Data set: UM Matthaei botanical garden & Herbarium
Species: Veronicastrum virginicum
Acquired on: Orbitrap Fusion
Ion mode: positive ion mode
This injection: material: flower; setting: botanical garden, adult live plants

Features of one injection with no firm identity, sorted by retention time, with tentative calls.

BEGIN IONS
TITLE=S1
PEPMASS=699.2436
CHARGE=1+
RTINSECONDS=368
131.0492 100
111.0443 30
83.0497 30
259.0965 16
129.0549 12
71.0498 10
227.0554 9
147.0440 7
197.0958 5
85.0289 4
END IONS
Candidate ion formulas, none certain: C39H39O12+ 0.61; C27H43N2O19+ 0.25; C25H44N2NaO19+ 0.10. The first would be C39H38O12 as [M+H]+. Assuming C39H39O12+: fragment formulas: 259.0965 C15H15O4+, 227.0554 C10H11O6+, 197.0958 C14H13O+, 147.0440 C9H7O2+, 129.0549 C6H9O3+, 111.0443 C6H7O2+, 83.0497 C5H7O+, 71.0498 C4H7O+.

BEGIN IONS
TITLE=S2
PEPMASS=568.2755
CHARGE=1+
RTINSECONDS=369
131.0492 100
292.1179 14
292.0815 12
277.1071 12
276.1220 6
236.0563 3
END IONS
Ion formula probably C26H43NNaO11+. Another ion of the same compound would help confirm this. Confidence 0.52.
Peaks:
- 292.1179 = C15H18NO5+
- 292.0815 = C14H14NO6+
- 277.1071 = C15H17O5+
- 276.1220 = C13H19NNaO4+

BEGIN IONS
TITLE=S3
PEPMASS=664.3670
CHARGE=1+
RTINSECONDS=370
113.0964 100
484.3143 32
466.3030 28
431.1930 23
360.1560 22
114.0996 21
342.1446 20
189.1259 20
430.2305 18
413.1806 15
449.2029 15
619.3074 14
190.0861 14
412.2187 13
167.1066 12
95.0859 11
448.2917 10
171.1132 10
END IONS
Low-mass fragments fit 113.0964 C7H13O+, 95.0859 C7H11+.

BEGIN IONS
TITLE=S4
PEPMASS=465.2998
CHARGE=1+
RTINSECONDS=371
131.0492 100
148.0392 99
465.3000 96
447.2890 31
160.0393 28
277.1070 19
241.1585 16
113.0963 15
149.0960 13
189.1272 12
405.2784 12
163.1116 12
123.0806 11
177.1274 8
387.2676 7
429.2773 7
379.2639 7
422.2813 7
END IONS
Ion formula probably C30H41O4+. Confidence 0.83.
Peaks:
- 465.3000 = C30H41O4+ (precursor)
- 447.2890 = C30H39O3+ loss of H2O
- 405.2784 = C28H37O2+ loss of C2H4O2
- 387.2676 = C28H35O+ loss of C2H6O3
- 379.2639 = C26H35O2+ loss of C4H6O2
- 241.1585 = C17H21O+
- 189.1272 = C13H17O+
- 177.1274 = C12H17O+
- 163.1116 = C11H15O+
- 149.0960 = C10H13O+
- 123.0806 = C8H11O+
- 113.0963 = C7H13O+

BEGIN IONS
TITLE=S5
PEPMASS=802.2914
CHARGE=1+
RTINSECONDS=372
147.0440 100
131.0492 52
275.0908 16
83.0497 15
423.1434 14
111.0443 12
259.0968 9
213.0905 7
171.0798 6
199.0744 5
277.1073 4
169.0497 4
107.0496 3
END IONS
Low-mass fragments fit 111.0443 C6H7O2+, 83.0497 C5H7O+.

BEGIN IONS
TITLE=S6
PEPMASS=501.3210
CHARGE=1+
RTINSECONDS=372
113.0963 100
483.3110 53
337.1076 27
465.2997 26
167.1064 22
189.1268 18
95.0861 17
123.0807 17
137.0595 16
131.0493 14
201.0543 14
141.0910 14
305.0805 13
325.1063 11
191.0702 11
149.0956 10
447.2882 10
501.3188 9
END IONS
Ion formula C30H45O6+; adduct and structure open. Likely class: Steroids and steroid derivatives. A better scan would help confirm this. Confidence 0.97.
Peaks:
- 501.3188 = C30H45O6+ (precursor)
- 483.3110 = C30H43O5+ loss of H2O
- 465.2997 = C30H41O4+ loss of 2 H2O
- 447.2882 = C30H39O3+ loss of 3 H2O
- 201.0543 = C12H9O3+
- 191.0702 = C11H11O3+
- 167.1064 = C10H15O2+
- 149.0956 = C10H13O+
- 141.0910 = C8H13O2+
- 137.0595 = C8H9O2+
- 123.0807 = C8H11O+
- 113.0963 = C7H13O+
- 95.0861 = C7H11+

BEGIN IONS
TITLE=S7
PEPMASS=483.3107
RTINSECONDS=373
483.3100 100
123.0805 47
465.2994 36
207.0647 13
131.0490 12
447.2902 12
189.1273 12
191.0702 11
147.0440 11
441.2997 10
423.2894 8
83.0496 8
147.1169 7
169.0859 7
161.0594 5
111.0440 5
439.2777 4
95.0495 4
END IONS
Ion formula C30H43O5+; adduct and structure open. Likely class: Steroids and steroid derivatives. A better scan would help confirm this. Confidence 0.98.
Peaks:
- 483.3100 = C30H43O5+ (precursor)
- 465.2994 = C30H41O4+ loss of H2O
- 447.2902 = C30H39O3+ loss of 2 H2O
- 441.2997 = C28H41O4+ loss of C2H2O
- 423.2894 = C28H39O3+ loss of C2H4O2
- 207.0647 = C11H11O4+
- 191.0702 = C11H11O3+
- 189.1273 = C13H17O+
- 169.0859 = C9H13O3+
- 161.0594 = C10H9O2+
- 147.1169 = C11H15+
- 147.0440 = C9H7O2+
- 123.0805 = C8H11O+
- 111.0440 = C6H7O2+
- 95.0495 = C6H7O+
- 83.0496 = C5H7O+

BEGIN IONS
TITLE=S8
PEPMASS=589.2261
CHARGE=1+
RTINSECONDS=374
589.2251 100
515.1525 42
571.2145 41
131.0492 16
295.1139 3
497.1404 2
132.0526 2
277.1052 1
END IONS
Ion formula probably C28H38NaO12+. Confidence 0.61.
Peaks:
- 589.2251 = C28H38NaO12+ (precursor)
- 571.2145 = C28H36NaO11+ loss of H2O
- 515.1525 = C24H28NaO11+ loss of C4H10O
- 295.1139 = C22H15O+

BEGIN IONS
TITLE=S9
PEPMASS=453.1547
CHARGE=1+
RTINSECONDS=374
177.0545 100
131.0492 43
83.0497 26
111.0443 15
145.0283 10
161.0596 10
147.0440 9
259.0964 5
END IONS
Ion formula probably C25H25O8+. Confidence 0.77.
Peaks:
- 259.0964 = C15H15O4+
- 177.0545 = C10H9O3+
- 161.0596 = C10H9O2+
- 147.0440 = C9H7O2+
- 145.0283 = C9H5O2+
- 111.0443 = C6H7O2+
- 83.0497 = C5H7O+

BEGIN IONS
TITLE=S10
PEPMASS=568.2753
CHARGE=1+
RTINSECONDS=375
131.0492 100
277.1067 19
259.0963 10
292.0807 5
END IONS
Candidate ion formulas, none certain: C28H42NO11+ 0.79. The first would be C28H38O11 as [M+NH4]+. Assuming C28H42NO11+: peaks explained: 292.0807 C14H14NO6+, 277.1067 C15H17O5+, 259.0963 C15H15O4+.

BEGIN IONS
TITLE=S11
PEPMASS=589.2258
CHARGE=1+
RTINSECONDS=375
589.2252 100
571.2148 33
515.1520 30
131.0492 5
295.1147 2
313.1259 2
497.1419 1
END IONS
Ion formula probably C28H38NaO12+. Confidence 0.61.
Peaks:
- 589.2252 = C28H38NaO12+ (precursor)
- 571.2148 = C28H36NaO11+ loss of H2O
- 515.1520 = C24H28NaO11+ loss of C4H10O
- 313.1259 = C13H22NaO7+
- 295.1147 = C13H20NaO6+

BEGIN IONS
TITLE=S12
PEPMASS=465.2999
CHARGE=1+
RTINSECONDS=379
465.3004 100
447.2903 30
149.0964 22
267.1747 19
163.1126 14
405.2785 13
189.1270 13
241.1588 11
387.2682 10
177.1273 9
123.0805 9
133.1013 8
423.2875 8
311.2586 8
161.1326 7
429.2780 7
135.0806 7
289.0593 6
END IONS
Ion formula probably C30H41O4+. Confidence 0.54.
Peaks:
- 465.3004 = C30H41O4+ (precursor)
- 447.2903 = C30H39O3+ loss of H2O
- 429.2780 = C30H37O2+ loss of 2 H2O
- 405.2785 = C28H37O2+ loss of C2H4O2
- 387.2682 = C28H35O+ loss of C2H6O3
- 311.2586 = C19H35O3+
- 267.1747 = C19H23O+
- 241.1588 = C17H21O+
- 189.1270 = C13H17O+
- 177.1273 = C12H17O+
- 163.1126 = C11H15O+
- 161.1326 = C12H17+
- 149.0964 = C10H13O+
- 135.0806 = C9H11O+
- 133.1013 = C10H13+
- 123.0805 = C8H11O+

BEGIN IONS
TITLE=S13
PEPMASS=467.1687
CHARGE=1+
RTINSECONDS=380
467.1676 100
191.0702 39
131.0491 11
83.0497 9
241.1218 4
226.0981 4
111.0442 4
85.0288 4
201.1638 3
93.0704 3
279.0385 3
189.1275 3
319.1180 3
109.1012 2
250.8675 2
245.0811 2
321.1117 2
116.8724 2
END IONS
Low-mass fragments fit 109.1012 C8H13+, 93.0704 C7H9+, 85.0288 C4H5O2+, 83.0497 C5H7O+.

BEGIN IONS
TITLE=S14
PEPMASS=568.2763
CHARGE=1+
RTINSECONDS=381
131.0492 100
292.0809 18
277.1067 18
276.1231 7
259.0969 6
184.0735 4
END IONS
Candidate ion formulas, none certain: C28H42NO11+ 0.58. The first would be C28H38O11 as [M+NH4]+. Assuming C28H42NO11+: fragment formulas: 292.0809 C14H14NO6+, 277.1067 C15H17O5+, 276.1231 C15H18NO4+, 259.0969 C15H15O4+.

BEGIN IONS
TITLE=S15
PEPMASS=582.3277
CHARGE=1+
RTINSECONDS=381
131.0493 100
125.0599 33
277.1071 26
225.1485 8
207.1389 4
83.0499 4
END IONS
C30H48NO10+; most likely C30H44O10 as [M+NH4]+. No structure assigned. Likely class: Prenol lipids. Confidence 0.75.
Peaks:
- 277.1071 = C15H17O5+
- 225.1485 = C13H21O3+
- 207.1389 = C13H19O2+
- 125.0599 = C7H9O2+
- 83.0499 = C5H7O+

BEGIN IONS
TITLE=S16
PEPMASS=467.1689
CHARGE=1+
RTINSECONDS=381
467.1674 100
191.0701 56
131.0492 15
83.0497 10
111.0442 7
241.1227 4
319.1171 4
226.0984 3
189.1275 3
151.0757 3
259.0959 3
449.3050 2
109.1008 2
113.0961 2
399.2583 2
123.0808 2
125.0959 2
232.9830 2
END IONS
Candidate ion formulas, none certain: C26H27O8+ 0.68. Assuming C26H27O8+: fragment formulas: 319.1171 C17H19O6+, 259.0959 C15H15O4+, 241.1227 C16H17O2+, 191.0701 C11H11O3+, 189.1275 C13H17O+, 151.0757 C9H11O2+, 111.0442 C6H7O2+, 83.0497 C5H7O+.

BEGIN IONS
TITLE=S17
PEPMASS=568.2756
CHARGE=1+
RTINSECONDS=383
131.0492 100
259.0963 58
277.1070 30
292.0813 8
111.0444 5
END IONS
Candidate ion formulas, none certain: C28H42NO11+ 0.79. The first would be C28H38O11 as [M+NH4]+. Assuming C28H42NO11+: main product ions: 292.0813 C14H14NO6+, 277.1070 C15H17O5+, 259.0963 C15H15O4+, 111.0444 C6H7O2+.

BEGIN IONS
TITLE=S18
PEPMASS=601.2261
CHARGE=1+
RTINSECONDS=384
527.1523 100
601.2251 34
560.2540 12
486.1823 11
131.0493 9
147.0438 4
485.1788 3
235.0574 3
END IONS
C29H38NaO12+; most likely C29H38O12 as [M+Na]+. No structure assigned. Confidence 0.72.
Peaks:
- 601.2251 = C29H38NaO12+ (precursor)
- 527.1523 = C25H28NaO11+ loss of C4H10O

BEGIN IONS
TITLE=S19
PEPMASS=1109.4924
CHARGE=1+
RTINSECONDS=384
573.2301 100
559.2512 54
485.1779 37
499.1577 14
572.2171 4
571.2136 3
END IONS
Ion formula probably C53H82KO22+. Another ion of the same compound would help confirm this. Much of the strong signal is not assigned to this ion.

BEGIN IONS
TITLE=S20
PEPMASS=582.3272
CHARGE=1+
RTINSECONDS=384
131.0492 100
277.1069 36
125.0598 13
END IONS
C30H48NO10+; most likely C30H44O10 as [M+NH4]+. No structure assigned. Likely class: Prenol lipids. Confidence 0.75.
Peaks:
- 277.1069 = C15H17O5+
- 125.0598 = C7H9O2+

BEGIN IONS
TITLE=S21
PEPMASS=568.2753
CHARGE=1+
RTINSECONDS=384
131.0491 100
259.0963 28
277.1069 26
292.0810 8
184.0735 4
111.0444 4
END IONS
Candidate ion formulas, none certain: C28H42NO11+ 0.79. Assuming C28H42NO11+: fragments: 292.0810 C14H14NO6+, 277.1069 C15H17O5+, 259.0963 C15H15O4+.

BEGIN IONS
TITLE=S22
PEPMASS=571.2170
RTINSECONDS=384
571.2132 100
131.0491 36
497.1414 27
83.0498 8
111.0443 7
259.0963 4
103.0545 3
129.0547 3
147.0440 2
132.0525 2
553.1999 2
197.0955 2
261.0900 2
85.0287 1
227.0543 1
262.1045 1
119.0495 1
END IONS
Ion formula probably C28H36NaO11+. Another ion of the same compound would help confirm this. Confidence 0.70.
Peaks:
- 571.2132 = C28H36NaO11+ (precursor)
- 497.1414 = C24H26NaO10+ loss of C4H10O
- 261.0900 = C16H14NaO2+
- 259.0963 = C15H15O4+
- 147.0440 = C9H7O2+
- 129.0547 = C6H9O3+
- 111.0443 = C6H7O2+
- 103.0545 = C8H7+
- 85.0287 = C4H5O2+
- 83.0498 = C5H7O+

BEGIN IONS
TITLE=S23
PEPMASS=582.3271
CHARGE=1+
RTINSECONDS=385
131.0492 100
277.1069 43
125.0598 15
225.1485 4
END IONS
C30H48NO10+; most likely C30H44O10 as [M+NH4]+. No structure assigned. Likely class: Prenol lipids. Confidence 0.75.
Peaks:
- 277.1069 = C15H17O5+
- 125.0598 = C7H9O2+

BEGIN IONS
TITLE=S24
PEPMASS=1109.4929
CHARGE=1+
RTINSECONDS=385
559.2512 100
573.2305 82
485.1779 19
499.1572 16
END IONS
Ion formula probably C53H82KO22+. Another ion of the same compound would help confirm this. Much of the strong signal is not assigned to this ion.

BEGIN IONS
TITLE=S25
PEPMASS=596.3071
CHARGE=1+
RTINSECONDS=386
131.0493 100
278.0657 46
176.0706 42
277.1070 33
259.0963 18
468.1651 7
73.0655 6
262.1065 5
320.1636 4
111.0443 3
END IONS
Ion formula probably C30H46NO11+. Confidence 0.61.
Peaks:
- 320.1636 = C21H22NO2+
- 278.0657 = C13H12NO6+
- 277.1070 = C15H17O5+
- 259.0963 = C15H15O4+
- 176.0706 = C10H10NO2+
- 73.0655 = C4H9O+
